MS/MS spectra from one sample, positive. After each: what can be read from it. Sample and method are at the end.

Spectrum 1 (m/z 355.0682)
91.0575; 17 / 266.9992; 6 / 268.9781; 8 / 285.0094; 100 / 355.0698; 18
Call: Reads as siloxane background ion. A better scan would help confirm this. Estimated probability 0.93. It comes off at 0.1 min.

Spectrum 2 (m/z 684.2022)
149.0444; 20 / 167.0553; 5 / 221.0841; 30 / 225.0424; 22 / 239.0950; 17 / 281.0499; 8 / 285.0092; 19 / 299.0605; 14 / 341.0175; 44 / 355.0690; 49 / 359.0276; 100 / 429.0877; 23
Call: Reads as siloxane background ion. Estimated probability 0.95. It comes off at 0.4 min.

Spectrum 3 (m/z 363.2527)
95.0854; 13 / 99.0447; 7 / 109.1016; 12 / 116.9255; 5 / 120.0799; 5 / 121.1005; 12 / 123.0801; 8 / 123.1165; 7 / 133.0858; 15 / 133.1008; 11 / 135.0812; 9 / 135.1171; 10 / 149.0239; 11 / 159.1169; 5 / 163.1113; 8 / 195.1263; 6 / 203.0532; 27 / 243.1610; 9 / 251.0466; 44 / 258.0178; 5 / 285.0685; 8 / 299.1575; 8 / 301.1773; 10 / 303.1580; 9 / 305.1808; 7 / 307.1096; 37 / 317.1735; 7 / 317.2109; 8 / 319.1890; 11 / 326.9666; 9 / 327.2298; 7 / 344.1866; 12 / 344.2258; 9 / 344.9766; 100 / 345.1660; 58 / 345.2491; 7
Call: Ion formula probably C22H35O4+. A better scan would help confirm this. It comes off at 0.4 min.

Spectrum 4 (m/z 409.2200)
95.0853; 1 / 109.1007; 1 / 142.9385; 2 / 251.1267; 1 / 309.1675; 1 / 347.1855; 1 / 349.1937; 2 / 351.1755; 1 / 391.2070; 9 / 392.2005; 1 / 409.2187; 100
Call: Low-mass fragments fit 109.1007 C8H13+, 95.0853 C7H11+. It comes off at 0.5 min.

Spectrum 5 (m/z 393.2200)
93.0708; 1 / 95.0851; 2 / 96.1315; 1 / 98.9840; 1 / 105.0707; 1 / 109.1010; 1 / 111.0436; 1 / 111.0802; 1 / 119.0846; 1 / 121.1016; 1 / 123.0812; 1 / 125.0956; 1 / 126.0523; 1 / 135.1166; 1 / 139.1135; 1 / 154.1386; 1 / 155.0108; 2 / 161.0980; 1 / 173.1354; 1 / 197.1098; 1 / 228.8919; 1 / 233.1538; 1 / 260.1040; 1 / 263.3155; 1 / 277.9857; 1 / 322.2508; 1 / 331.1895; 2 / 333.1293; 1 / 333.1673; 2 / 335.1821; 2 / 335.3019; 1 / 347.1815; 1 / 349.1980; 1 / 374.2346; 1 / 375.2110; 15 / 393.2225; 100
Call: Losses from the precursor: H2O to 375.2110. Low-mass fragments fit 135.1166 C10H15+, 121.1016 C9H13+, 109.1010 C8H13+, 95.0851 C7H11+. It comes off at 0.6 min.

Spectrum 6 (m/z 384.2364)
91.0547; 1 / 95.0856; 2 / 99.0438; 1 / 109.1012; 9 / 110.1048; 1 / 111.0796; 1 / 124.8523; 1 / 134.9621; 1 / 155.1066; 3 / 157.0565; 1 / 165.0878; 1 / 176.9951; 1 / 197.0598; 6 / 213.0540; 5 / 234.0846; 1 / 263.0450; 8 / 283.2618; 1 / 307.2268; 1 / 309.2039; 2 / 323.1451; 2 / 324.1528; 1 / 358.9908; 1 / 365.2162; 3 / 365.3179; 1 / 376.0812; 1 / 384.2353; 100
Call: Losses from the precursor: C2H5NO2 to 309.2039. Low-mass fragments fit 155.1066 C9H15O2+, 109.1012 C8H13+, 99.0438 C5H7O2+, 95.0856 C7H11+, 91.0547 C7H7+. It comes off at 0.6 min.

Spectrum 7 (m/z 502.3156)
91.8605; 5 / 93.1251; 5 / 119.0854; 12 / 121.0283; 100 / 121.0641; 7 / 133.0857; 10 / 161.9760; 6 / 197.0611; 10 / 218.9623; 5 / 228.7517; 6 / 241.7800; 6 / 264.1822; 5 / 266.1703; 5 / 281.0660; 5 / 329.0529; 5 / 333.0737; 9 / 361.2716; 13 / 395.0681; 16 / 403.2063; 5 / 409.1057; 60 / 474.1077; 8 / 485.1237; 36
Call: Low-mass fragments fit 133.0857 C6H13O3+, 119.0854 C9H11+. It comes off at 0.7 min.

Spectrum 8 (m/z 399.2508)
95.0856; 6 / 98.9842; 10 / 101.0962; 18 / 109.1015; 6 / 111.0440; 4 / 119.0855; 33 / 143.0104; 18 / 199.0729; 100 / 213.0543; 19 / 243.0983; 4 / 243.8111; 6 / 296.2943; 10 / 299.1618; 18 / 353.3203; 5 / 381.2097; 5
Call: Tentatively Tri(butoxyethyl)phosphate, CCCCOCCOP(=O)(OCCOCCCC)OCCOCCCC (C18H39O7P, [M+H]+). Likely class: Organic phosphoric acids and derivatives. Estimated probability 0.61. It comes off at 0.7 min.
Chance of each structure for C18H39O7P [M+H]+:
61% Tri(butoxyethyl)phosphate, CCCCOCCOP(=O)(OCCOCCCC)OCCOCCCC
5% tris[1-(2-methylpropoxy)ethyl] phosphate, CC(C)COC(C)OP(=O)(OC(C)OCC(C)C)OC(C)OCC(C)C
3% tris[2-(2-methylpropoxy)ethyl] phosphate, CC(C)COCCOP(=O)(OCCOCC(C)C)OCCOCC(C)C
31% something else
Annotated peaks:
m/z 95.0856 C7H11+
m/z 98.9842 H4O4P+
m/z 101.0962 C6H13O+
m/z 109.1015 C8H13+
m/z 111.0440 C6H7O2+
m/z 119.0855 C9H11+
m/z 143.0104 C2H8O5P+
m/z 199.0729 C6H16O5P+
m/z 243.0983 C8H20O6P+
m/z 299.1618 C12H28O6P+

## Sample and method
Sample origin: Homo sapiens
Instrument: LTQ Orbitrap Velos
Preparation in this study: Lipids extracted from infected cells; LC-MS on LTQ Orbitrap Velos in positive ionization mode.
Sample metadata: method: lipidomics, positive ionization, LTQ Orbitrap Velos; dose: MOI 5; time: 12 h post-infection; material: cells; strain: 2B4; treatment: mock infection
Data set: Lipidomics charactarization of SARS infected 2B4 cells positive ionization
